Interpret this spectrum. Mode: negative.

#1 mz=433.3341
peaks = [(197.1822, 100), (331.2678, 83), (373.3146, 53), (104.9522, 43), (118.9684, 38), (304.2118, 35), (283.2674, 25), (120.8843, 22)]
Ion formula probably C27H45O4-. This scan alone may not settle the call. Some main peaks are unassigned, so the spectrum may be mixed. RT 751 s. Energy setting: 30.

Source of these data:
Source: Homo sapiens
Mass spectrometer: Thermo Q Exactive Plus Orbitrap
This injection: material: jejunum lumen supernatant; time: time point 19; method: CSH, negative mode; factor: Time point 19
Project: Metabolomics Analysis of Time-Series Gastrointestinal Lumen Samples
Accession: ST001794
